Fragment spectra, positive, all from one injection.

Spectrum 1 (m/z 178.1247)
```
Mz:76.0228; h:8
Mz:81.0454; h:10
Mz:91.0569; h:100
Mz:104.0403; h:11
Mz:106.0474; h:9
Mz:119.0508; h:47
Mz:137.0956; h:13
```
Mass differences fit C3H9N to 119.0508. No confident formula. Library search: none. Observed at 7.7 min.

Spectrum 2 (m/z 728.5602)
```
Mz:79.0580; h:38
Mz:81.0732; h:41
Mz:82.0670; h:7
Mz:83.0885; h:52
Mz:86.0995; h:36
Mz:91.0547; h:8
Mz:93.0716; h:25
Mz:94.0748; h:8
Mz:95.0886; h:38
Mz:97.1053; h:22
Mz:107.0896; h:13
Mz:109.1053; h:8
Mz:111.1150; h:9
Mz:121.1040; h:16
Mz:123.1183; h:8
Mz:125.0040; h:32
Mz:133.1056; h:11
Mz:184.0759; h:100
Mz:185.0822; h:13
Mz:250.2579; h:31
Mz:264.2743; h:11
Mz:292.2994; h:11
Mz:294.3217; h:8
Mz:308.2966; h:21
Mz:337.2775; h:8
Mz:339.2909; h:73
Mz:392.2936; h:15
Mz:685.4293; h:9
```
Best ion formula, uncertain: C41H79NO7P+. This spectrum alone may not be enough to confirm it. Some main peaks are unassigned, so the spectrum may be mixed. Observed at 7.7 min.

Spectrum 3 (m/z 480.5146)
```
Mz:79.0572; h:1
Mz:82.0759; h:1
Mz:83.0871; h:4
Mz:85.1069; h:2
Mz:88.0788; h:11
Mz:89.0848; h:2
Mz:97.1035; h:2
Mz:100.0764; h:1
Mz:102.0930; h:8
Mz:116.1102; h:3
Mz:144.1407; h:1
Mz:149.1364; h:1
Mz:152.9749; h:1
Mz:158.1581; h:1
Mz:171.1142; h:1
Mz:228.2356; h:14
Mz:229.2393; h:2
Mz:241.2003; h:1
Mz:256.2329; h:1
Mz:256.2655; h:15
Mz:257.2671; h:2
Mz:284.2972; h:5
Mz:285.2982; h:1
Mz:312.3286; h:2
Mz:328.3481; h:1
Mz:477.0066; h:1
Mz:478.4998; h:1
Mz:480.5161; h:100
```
Best ion formula, uncertain: C32H66NO+. A better scan would help confirm this. Observed at 7.8 min.

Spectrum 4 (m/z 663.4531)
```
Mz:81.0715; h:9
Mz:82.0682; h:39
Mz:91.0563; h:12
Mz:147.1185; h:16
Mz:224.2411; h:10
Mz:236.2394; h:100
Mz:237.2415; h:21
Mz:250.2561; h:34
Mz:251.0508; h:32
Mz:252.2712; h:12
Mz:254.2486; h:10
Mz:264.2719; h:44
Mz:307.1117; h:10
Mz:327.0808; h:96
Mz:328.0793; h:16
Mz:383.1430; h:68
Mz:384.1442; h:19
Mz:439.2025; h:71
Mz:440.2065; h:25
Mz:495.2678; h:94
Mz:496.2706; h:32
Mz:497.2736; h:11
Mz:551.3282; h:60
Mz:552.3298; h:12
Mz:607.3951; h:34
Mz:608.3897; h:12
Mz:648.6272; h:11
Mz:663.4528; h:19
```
Ion C42H64O4P+, likely [M+H]+ of C42H63O4P; structure open. Observed at 7.8 min.

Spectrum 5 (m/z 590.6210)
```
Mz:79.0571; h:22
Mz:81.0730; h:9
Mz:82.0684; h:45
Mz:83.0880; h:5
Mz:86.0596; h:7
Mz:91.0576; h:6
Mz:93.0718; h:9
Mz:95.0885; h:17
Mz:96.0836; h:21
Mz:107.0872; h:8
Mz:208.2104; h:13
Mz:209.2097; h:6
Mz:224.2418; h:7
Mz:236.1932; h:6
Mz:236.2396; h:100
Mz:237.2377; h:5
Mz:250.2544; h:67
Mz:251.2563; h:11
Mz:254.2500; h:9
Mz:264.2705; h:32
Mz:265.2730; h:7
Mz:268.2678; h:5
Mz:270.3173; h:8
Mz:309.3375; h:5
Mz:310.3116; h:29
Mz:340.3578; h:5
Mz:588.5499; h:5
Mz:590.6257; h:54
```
Best ion formula, uncertain: C40H80NO+. Observed at 7.8 min.

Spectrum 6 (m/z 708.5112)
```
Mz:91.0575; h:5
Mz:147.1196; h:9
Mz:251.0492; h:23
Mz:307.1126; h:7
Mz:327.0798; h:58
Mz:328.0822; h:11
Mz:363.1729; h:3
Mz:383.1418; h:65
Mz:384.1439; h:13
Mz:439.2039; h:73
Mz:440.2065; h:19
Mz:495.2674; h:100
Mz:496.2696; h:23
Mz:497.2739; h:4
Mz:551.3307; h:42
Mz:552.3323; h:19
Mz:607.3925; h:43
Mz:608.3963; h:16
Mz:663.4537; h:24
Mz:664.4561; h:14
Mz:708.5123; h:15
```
Mass differences fit C2H7N to 663.4537. Candidate ion formulas, none certain: C37H76NO7P2+ 0.15. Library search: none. Observed at 7.9 min.

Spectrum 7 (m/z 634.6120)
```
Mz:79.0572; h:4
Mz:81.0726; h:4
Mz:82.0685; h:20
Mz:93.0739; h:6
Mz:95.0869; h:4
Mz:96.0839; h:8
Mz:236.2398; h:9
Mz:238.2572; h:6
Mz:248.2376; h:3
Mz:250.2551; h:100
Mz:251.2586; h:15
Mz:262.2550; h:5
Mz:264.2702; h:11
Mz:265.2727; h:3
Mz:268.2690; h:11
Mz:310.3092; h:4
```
Ion C41H80NO3+, likely [M+H]+ of C41H79NO3; structure open. Likely class: Sphingolipids. Confidence 0.97. Observed at 7.9 min.
Peak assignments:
- 310.3092: C20H40NO+
- 264.2702: C18H34N+
- 262.2550: C18H32N+
- 250.2551: C17H32N+
- 95.0869: C7H11+

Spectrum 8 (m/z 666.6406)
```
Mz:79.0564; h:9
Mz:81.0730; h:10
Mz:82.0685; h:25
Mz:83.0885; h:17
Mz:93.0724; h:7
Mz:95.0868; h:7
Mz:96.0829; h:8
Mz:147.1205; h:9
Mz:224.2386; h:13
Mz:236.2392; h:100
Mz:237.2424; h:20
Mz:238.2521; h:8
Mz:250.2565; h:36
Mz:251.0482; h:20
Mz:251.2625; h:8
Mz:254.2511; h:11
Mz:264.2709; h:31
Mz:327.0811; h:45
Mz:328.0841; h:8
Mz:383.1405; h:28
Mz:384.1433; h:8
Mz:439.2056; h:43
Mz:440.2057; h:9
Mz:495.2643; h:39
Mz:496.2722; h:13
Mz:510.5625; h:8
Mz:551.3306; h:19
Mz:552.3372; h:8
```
Best ion formula, uncertain: C42H84NO4+. A better scan would help confirm this. Some main peaks are unassigned, so the spectrum may be mixed. Observed at 8.0 min.

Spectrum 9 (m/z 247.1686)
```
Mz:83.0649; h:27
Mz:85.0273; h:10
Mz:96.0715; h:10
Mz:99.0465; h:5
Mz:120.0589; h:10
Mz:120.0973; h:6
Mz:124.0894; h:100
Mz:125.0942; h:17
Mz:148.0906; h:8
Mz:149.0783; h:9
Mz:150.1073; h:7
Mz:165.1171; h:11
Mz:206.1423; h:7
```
Best ion formula, uncertain: C12H19N6+. A better scan would help confirm this. Some main peaks are unassigned, so the spectrum may be mixed. Observed at 8.0 min.

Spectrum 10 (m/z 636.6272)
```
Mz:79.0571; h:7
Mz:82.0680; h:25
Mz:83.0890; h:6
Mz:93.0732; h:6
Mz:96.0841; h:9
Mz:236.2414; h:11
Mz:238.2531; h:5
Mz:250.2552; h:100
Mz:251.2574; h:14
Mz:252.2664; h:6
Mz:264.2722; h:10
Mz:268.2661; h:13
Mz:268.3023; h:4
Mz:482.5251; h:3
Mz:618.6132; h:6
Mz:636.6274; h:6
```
Candidate ion formulas, none certain: C41H82NO3+ 0.36. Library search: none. Observed at 8.1 min.

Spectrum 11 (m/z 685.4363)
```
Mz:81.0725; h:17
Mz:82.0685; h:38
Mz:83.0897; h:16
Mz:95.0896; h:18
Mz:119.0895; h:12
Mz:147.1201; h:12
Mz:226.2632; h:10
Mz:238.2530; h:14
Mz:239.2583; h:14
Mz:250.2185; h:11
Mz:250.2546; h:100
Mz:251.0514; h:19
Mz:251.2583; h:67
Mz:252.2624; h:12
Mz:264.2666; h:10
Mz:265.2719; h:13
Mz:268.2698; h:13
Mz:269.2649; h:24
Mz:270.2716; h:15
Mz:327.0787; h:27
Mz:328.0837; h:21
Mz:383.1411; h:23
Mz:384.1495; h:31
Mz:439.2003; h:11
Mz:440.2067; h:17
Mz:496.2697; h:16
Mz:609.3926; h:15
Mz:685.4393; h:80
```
Best ion formula, uncertain: C42H63NaO4P+. Some main peaks are unassigned, so the spectrum may be mixed. Observed at 8.2 min.

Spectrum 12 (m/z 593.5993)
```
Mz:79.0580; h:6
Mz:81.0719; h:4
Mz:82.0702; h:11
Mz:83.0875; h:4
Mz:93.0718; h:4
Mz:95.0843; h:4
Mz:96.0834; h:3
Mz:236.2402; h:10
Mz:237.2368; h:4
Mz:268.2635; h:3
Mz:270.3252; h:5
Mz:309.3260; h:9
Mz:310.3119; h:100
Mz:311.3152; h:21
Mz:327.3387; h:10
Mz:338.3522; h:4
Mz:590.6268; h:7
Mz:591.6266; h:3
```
Best ion formula, uncertain: C38H77N2O2+. Likely class: Fatty Acyls. Confidence 0.58. Observed at 8.2 min.
Chance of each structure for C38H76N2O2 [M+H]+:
- CCCCCCCCCCCCCCCCCC(=O)NCCNC(=O)CCCCCCCCCCCCCCCCC 0.39
- CC(C)CCCCCCCCCCCCCCC(=O)NCCNC(=O)CCCCCCCCCCCCCCC(C)C 0.05
- not listed 0.56
Peak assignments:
- 327.3387: C20H43N2O+
- 310.3119: C20H40NO+
- 309.3260: C20H41N2+

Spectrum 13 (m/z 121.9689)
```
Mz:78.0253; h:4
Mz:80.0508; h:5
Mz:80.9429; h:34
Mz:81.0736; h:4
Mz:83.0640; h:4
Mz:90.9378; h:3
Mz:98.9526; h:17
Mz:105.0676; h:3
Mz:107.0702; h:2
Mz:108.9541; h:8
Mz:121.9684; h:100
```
Likely inorganic or metal-containing ion. Confidence 0.80. Observed at 8.3 min.

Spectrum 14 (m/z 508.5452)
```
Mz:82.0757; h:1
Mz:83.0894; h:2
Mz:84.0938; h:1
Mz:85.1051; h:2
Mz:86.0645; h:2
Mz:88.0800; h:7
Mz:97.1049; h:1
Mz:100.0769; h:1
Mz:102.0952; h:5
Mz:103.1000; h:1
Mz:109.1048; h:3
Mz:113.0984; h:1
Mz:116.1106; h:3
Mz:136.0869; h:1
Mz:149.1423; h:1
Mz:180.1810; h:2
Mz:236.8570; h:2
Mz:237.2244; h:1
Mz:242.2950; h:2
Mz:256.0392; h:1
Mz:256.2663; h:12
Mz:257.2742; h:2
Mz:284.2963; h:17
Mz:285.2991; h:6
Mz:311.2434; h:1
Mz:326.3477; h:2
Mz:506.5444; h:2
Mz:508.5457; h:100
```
Best ion formula, uncertain: C34H70NO+. A better scan would help confirm this. Observed at 8.3 min.

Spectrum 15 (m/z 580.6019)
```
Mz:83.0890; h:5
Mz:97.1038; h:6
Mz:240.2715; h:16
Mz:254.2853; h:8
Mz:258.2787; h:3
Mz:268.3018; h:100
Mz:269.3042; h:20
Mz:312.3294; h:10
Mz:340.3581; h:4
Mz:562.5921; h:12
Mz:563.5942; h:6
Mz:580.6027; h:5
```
Ion C38H78NO2+, likely [M+H]+ of C38H77NO2; structure open. A better scan would help confirm this. Confidence 0.71. Observed at 8.3 min.
Chance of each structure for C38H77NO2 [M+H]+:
- N-[(2S,3R)-3-hydroxyoctadecan-2-yl]icosanamide, CCCCCCCCCCCCCCCCCCCC(=O)NC(C)C(O)CCCCCCCCCCCCCCC 0.06
- CCCCCCCCCCCCCCCCCCCCCC(=O)NC(C)C(O)CCCCCCCCCCCCC (in silico) 0.04
- CCCCCCCCCCCCCCCCCCCCCC(=O)NC(O)CCCCCCCCCCCCCCC (in silico) 0.03
- not listed 0.87
Peak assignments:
- 580.6027: C38H78NO2+ (precursor)
- 562.5921: C38H76NO+
- 268.3018: C18H38N+
- 254.2853: C17H36N+

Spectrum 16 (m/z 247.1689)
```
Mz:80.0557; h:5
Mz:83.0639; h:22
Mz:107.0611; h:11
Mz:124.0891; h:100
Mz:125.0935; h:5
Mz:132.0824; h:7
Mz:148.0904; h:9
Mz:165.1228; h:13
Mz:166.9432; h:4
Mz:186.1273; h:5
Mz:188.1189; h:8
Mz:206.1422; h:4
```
Best ion formula, uncertain: C16H23O2+. A better scan would help confirm this. Confidence 0.76. Observed at 8.6 min.

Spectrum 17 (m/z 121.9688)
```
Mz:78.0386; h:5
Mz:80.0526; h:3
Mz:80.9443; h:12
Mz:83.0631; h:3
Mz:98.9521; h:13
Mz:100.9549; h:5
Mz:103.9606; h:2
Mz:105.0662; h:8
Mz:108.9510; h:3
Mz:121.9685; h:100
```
Likely inorganic or metal-containing ion. Confidence 0.80. Observed at 8.8 min.

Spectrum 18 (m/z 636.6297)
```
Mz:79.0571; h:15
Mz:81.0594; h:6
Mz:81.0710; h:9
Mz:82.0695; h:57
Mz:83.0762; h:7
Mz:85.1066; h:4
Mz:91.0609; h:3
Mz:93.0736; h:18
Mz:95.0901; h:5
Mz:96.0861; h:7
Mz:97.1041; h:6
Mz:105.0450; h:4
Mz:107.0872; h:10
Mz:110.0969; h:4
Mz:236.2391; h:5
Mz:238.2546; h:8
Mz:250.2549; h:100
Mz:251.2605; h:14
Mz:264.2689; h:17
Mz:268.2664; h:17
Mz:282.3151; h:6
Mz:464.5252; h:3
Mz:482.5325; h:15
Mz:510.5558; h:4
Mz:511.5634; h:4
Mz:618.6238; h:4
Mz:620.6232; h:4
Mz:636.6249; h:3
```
Ion C41H82NO3+, likely [M+H]+ of C41H81NO3; structure open. Confidence 0.87. Observed at 8.9 min.
Peak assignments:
- 636.6249: C41H82NO3+ (precursor)
- 618.6238: C41H80NO2+
- 482.5325: C32H68NO+
- 282.3151: C19H40N+
- 264.2689: C18H34N+
- 250.2549: C17H32N+
- 238.2546: C16H32N+
- 236.2391: C16H30N+
- 110.0969: C7H12N+
- 81.0710: C6H9+

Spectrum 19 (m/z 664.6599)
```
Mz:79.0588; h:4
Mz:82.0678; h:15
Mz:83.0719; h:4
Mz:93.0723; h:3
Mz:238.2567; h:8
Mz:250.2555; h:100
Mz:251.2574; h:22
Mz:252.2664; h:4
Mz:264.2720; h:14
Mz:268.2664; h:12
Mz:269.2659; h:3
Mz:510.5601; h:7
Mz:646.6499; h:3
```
Best ion formula, uncertain: C43H86NO3+. A better scan would help confirm this. Some main peaks are unassigned, so the spectrum may be mixed. Observed at 9.1 min.

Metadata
Source: Mus musculus
Instrument: maXis
This injection: material: ear tissue
Dataset: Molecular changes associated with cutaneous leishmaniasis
